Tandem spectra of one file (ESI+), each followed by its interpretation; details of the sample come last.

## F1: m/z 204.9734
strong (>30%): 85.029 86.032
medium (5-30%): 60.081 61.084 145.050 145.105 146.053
No annotation. The spectrum may be mixed. Observed at 6.2 min. CE 40.

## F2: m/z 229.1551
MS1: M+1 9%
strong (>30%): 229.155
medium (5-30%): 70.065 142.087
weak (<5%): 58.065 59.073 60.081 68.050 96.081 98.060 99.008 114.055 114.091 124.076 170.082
Tentatively Tmap, CC(C(=O)N1CCCC1C(=O)[O-])[N+](C)(C)C (C11H21N2O3, [M]+). Observed at 6.2 min. CE 40.
Fragment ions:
  229.155 precursor
  170.082 C8H12NO3+ (loss of C3H9N)
  142.087 C7H12NO2+ (loss of C4H9NO)
  124.076 C7H10NO+ (loss of C4H11NO2)
  114.091 C6H12NO+ (loss of C5H9NO2)
  114.055 C5H8NO2+ (loss of C6H13NO)
  99.008 C4H3O3+ (loss of C7H18N2)
  70.065 C4H8N+ (loss of C7H13NO3)
  60.081 C3H10N+ (loss of C8H11NO3)
  58.065 C3H8N+ (loss of C8H13NO3)
Structure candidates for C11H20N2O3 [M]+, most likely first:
  Tmap, CC(C(=O)N1CCCC1C(=O)[O-])[N+](C)(C)C 0.70
  none of these 0.30

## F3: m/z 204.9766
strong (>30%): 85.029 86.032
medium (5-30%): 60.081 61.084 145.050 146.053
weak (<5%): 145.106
Not annotated. The spectrum may be mixed. Observed at 6.2 min. CE 40.

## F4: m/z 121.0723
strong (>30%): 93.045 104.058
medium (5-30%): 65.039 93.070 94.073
Not annotated. Observed at 6.2 min. CE 40.

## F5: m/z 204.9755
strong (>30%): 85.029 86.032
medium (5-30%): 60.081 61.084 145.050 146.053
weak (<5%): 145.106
No confident match or formula. The spectrum may be mixed. Observed at 6.2 min. CE 40.

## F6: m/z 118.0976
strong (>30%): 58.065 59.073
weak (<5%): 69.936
Ion formula probably C4H12N3O+. The spectrum may be mixed. Observed at 6.2 min. CE 40.
Fragment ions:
  58.065 C3H8N+ (loss of CH4N2O)
Structure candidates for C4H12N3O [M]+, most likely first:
  (carbamoylamino)-trimethylazanium, C[N+](C)(C)NC(N)=O 0.22
  none of these 0.78

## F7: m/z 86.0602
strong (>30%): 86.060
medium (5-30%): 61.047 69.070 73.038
Ion formula probably C4H8NO+. The spectrum may be mixed. Observed at 6.2 min. CE 40.

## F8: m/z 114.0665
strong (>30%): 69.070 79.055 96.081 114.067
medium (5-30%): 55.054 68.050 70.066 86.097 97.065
Ion formula probably C4H8N3O+. This spectrum alone may not be enough to confirm it. The spectrum may be mixed. Observed at 6.2 min. CE 40.

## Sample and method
Acquired on: Thermo Q Exactive HF-X Orbitrap
Run type: pooled QC
Method: positive ion data-dependent MS/MS
This injection: chromatography: HILIC; SeQuant ZIC- pHILIC (150 x 2.1mm,5um); material: Blood (serum)
Dataset: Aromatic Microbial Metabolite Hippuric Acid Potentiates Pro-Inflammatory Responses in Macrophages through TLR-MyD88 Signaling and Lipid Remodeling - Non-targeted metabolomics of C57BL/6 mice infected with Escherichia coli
